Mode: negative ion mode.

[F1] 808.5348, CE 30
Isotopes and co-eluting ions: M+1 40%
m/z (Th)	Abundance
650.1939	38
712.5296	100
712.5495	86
Best ion formula, uncertain: C41H79NO12P-. A better scan would help confirm this. Eluted at 10.5 min.

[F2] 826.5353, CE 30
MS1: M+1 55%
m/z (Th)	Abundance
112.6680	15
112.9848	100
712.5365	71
Best ion formula, uncertain: C42H77NNaO13-. Another ion of the same compound would help confirm this. (p = 0.65). Eluted at 10.5 min.
Assigned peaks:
- 712.5365 C40H74NO9-
- 112.9848 C2H2NaO4-

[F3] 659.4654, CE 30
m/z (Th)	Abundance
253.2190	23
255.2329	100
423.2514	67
[M-H]- of C36H69O8P; a weak lead is CCCCCCC=CCCCCCCCC(=O)OC(COC(=O)CCCCCCCCCCCCCCC)COP(=O)(O)OC or something close to it. (p = 0.54). Eluted at 10.5 min.
Possible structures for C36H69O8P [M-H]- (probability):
- 54% CCCCCCC=CCCCCCCCC(=O)OC(COC(=O)CCCCCCCCCCCCCCC)COP(=O)(O)OC
- 46% other
Assigned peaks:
- 423.2514 C20H40O7P-
- 255.2329 C16H31O2-

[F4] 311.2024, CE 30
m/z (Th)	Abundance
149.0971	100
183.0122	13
C21H27O2-; most likely C21H28O2 as [M-H]-. No structure assigned. (p = 0.78). Eluted at 10.6 min.
Possible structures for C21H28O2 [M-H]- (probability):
- 10% 2-[(3,5-diethyl-2-hydroxyphenyl)methyl]-4,6-diethylphenol, CCc1cc(CC)c(O)c(Cc2cc(CC)cc(CC)c2O)c1
- 7% Cc1cc(Cc2cc(C)c(C(C)C)cc2O)c(O)cc1C(C)C
- 6% 2-tert-butyl-6-[(3-tert-butyl-2-hydroxyphenyl)methyl]phenol, CC(C)(C)c1cccc(Cc2cccc(C(C)(C)C)c2O)c1O
- 6% 4-tert-butyl-2-[(5-tert-butyl-2-hydroxyphenyl)methyl]phenol, CC(C)(C)c1ccc(O)c(Cc2cc(C(C)(C)C)ccc2O)c1
- 71% other
Assigned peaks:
- 149.0971 C10H13O-

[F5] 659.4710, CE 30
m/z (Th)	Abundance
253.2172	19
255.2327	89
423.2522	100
[M-H]- of C36H69O8P; a weak lead is CCCCCCC=CCCCCCCCC(=O)OC(COC(=O)CCCCCCCCCCCCCCC)COP(=O)(O)OC or something close to it. Likely class: Glycerophospholipids. (p = 0.54). Eluted at 10.6 min.
Possible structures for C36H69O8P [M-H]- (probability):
- 54% CCCCCCC=CCCCCCCCC(=O)OC(COC(=O)CCCCCCCCCCCCCCC)COP(=O)(O)OC
- 46% other
Assigned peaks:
- 423.2522 C20H40O7P-
- 255.2327 C16H31O2-
- 253.2172 C16H29O2-

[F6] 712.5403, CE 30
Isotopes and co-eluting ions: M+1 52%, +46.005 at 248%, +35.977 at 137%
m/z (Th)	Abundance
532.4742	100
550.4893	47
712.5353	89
C40H74NO9-; most likely C40H75NO9 as [M-H]-. No structure assigned. (p = 0.72). Eluted at 10.6 min.
Assigned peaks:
- 712.5353 C40H74NO9- (precursor)
- 532.4742 C34H62NO3-

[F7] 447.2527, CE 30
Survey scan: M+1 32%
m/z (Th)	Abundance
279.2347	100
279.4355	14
The ion is C22H40O7P-. A better scan would help confirm this. Eluted at 10.6 min.

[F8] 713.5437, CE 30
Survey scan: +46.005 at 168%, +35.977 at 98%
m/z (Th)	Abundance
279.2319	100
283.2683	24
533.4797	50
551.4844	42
A weak lead: HexCer 34:2;O3, C40H75NO9, [M-H]-. The selected precursor is its M+1 isotope peak. (p = 0.82). Eluted at 10.6 min.

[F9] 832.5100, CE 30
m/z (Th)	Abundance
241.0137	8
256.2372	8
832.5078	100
Best ion formula, uncertain: C43H76O13P-. The selected precursor is its M+1 isotope peak. Eluted at 10.6 min.

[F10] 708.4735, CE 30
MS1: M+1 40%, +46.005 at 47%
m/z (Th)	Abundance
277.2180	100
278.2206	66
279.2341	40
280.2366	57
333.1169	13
The ion is C40H68O8P-. The selected precursor is its M+1 isotope peak. Eluted at 10.6 min.

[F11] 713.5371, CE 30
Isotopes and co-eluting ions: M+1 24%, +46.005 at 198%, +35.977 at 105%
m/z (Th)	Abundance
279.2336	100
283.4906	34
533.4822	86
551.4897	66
Best ion formula, uncertain: C44H73O7-. A better scan would help confirm this. Eluted at 10.7 min.

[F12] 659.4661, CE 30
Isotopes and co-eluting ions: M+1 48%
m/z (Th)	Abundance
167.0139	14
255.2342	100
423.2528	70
The ion is C36H68O8P-. Eluted at 10.7 min.

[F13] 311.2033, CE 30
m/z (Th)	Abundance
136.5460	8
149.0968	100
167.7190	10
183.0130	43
C21H27O2-; most likely C21H28O2 as [M-H]-. No structure assigned. Likely class: Benzene and substituted derivatives. (p = 0.78). Eluted at 10.7 min.
Possible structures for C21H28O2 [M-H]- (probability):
- 10% 2-[(3,5-diethyl-2-hydroxyphenyl)methyl]-4,6-diethylphenol, CCc1cc(CC)c(O)c(Cc2cc(CC)cc(CC)c2O)c1
- 7% Cc1cc(Cc2cc(C)c(C(C)C)cc2O)c(O)cc1C(C)C
- 6% 2-tert-butyl-6-[(3-tert-butyl-2-hydroxyphenyl)methyl]phenol, CC(C)(C)c1cccc(Cc2cccc(C(C)(C)C)c2O)c1O
- 6% 4-tert-butyl-2-[(5-tert-butyl-2-hydroxyphenyl)methyl]phenol, CC(C)(C)c1ccc(O)c(Cc2cc(C(C)(C)C)ccc2O)c1
- 71% other
Assigned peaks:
- 149.0968 C10H13O-

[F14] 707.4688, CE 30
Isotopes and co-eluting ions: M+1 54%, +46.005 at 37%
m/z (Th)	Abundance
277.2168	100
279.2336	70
C40H68O8P-; most likely C40H69O8P as [M-H]-. No structure assigned. Likely class: Glycerophospholipids. (p = 0.98). Eluted at 10.7 min.
Possible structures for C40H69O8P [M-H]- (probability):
- 16% CCCCCC=CCC=CCC=CCCCCC(=O)OCC(COP(=O)(O)OC)OC(=O)CCCCCCCC=CCC=CCCCCC (in silico)
- 84% other
Assigned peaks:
- 277.2168 C18H29O2-

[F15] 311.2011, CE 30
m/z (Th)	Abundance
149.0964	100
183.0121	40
C21H27O2-; most likely C21H28O2 as [M-H]-. No structure assigned. (p = 0.78). Eluted at 10.8 min.
Possible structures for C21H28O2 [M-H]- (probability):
- 10% 2-[(3,5-diethyl-2-hydroxyphenyl)methyl]-4,6-diethylphenol, CCc1cc(CC)c(O)c(Cc2cc(CC)cc(CC)c2O)c1
- 7% Cc1cc(Cc2cc(C)c(C(C)C)cc2O)c(O)cc1C(C)C
- 6% 2-tert-butyl-6-[(3-tert-butyl-2-hydroxyphenyl)methyl]phenol, CC(C)(C)c1cccc(Cc2cccc(C(C)(C)C)c2O)c1O
- 6% 4-tert-butyl-2-[(5-tert-butyl-2-hydroxyphenyl)methyl]phenol, CC(C)(C)c1ccc(O)c(Cc2cc(C(C)(C)C)ccc2O)c1
- 71% other
Assigned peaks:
- 149.0964 C10H13O-

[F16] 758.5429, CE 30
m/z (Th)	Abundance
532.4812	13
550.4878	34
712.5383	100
The ion is C41H76NO11-. (p = 1.00). Eluted at 10.8 min.
Assigned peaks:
- 712.5383 C40H74NO9-

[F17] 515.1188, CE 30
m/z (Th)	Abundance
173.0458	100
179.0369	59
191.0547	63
The ion is C25H23O12-. A better scan would help confirm this. Eluted at 10.8 min.

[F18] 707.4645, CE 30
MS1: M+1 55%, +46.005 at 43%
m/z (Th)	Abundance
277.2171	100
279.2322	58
C40H68O8P-; most likely C40H69O8P as [M-H]-. No structure assigned. Likely class: Glycerophospholipids. (p = 0.98). Eluted at 10.8 min.
Possible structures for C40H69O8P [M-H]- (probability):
- 16% CCCCCC=CCC=CCC=CCCCCC(=O)OCC(COP(=O)(O)OC)OC(=O)CCCCCCCC=CCC=CCCCCC (in silico)
- 84% other
Assigned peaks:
- 279.2322 C18H31O2-
- 277.2171 C18H29O2-

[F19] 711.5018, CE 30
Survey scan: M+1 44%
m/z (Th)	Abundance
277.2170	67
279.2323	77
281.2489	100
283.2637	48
C40H72O8P-; most likely C40H73O8P as [M-H]-. No structure assigned. (p = 0.98). Eluted at 10.8 min.
Possible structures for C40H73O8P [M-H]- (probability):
- 30% CCC=CCC=CCC=CCCCCCCCC(=O)OC(COC(=O)CCCCCCCCCCCCCCCCC)COP(=O)(O)OC
- 70% other
Assigned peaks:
- 283.2637 C18H35O2-
- 281.2489 C18H33O2-
- 279.2323 C18H31O2-
- 277.2170 C18H29O2-

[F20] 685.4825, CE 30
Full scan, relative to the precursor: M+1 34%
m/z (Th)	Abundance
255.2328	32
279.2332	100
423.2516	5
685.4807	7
[M-H]- of C38H71O8P; a weak lead is CCCCCCCC=CCCCCCCCC(=O)OCC(COP(=O)(O)OC)OC(=O)CCCCCCCC=CCCCCCCC or something close to it. (p = 0.53). Eluted at 10.9 min.
Possible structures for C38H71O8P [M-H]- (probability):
- 13% CCCCCC=CCC=CCCCCCCCC(=O)OCC(COP(=O)(O)OC)OC(=O)CCCCCCCCCCCCCCC (in silico)
- 11% CCCCCCC=CCCCCCCCC(=O)OCC(COP(=O)(O)OC)OC(=O)CCCCCCCC=CCCCCCCCC
- 4% CCCCCCCC=CCCCCCCCC(=O)OCC(COP(=O)(O)OC)OC(=O)CCCCCCCC=CCCCCCCC
- 72% other
Assigned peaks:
- 685.4807 C38H70O8P- (precursor)
- 423.2516 C20H40O7P-
- 279.2332 C18H31O2-
- 255.2328 C16H31O2-

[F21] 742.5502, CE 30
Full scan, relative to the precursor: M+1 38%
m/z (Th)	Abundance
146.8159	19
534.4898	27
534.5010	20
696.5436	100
The ion is C41H76NO10-. A better scan would help confirm this. (p = 0.98). Eluted at 10.9 min.
Assigned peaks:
- 696.5436 C40H74NO8-
- 534.4898 C34H64NO3-

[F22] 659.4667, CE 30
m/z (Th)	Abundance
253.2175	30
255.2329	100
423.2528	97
[M-H]- of C36H69O8P; a weak lead is CCCCCCC=CCCCCCCCC(=O)OC(COC(=O)CCCCCCCCCCCCCCC)COP(=O)(O)OC or something close to it. Likely class: Glycerophospholipids. (p = 0.54). Eluted at 10.9 min.
Possible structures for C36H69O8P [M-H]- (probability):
- 54% CCCCCCC=CCCCCCCCC(=O)OC(COC(=O)CCCCCCCCCCCCCCC)COP(=O)(O)OC
- 46% other
Assigned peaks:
- 255.2329 C16H31O2-
- 253.2175 C16H29O2-

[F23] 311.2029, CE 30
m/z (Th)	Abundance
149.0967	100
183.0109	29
C21H27O2-; most likely C21H28O2 as [M-H]-. No structure assigned. (p = 0.78). Eluted at 10.9 min.
Possible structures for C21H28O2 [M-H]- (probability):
- 10% 2-[(3,5-diethyl-2-hydroxyphenyl)methyl]-4,6-diethylphenol, CCc1cc(CC)c(O)c(Cc2cc(CC)cc(CC)c2O)c1
- 7% Cc1cc(Cc2cc(C)c(C(C)C)cc2O)c(O)cc1C(C)C
- 6% 2-tert-butyl-6-[(3-tert-butyl-2-hydroxyphenyl)methyl]phenol, CC(C)(C)c1cccc(Cc2cccc(C(C)(C)C)c2O)c1O
- 6% 4-tert-butyl-2-[(5-tert-butyl-2-hydroxyphenyl)methyl]phenol, CC(C)(C)c1ccc(O)c(Cc2cc(C(C)(C)C)ccc2O)c1
- 71% other
Assigned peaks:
- 149.0967 C10H13O-

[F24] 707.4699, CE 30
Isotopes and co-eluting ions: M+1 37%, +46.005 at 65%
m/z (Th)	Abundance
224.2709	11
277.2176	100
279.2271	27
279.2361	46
C40H68O8P-; most likely C40H69O8P as [M-H]-. No structure assigned. A better scan would help confirm this. (p = 0.89). Eluted at 10.9 min.
Possible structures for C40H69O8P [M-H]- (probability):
- 13% CCCCCC=CCC=CCC=CCCCCC(=O)OCC(COP(=O)(O)OC)OC(=O)CCCCCCCC=CCC=CCCCCC (in silico)
- 87% other
Assigned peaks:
- 277.2176 C18H29O2-

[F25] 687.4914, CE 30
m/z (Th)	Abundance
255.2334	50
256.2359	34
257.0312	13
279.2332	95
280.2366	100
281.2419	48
Best ion formula, uncertain: C38H70O8P-. The selected precursor is its M+2 isotope peak. Eluted at 10.9 min.

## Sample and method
Organism: Ipomoea batatas
MS platform: Shimadzu LCMS-9030
Preparation in this study: Leaves ground in liquid nitrogen, extracted with 80% ice-cold methanol, sonicated, centrifuged, filtered (0.22 µm). Reversed-phase C18 UHPLC, Shimadzu LCMS-9030 qTOF, negative mode.
Material: leaves
Strain: Bellevue
Method: reversed-phase C18, negative mode, Shimadzu LCMS-9030 qTOF
Extract: 80% methanol
Data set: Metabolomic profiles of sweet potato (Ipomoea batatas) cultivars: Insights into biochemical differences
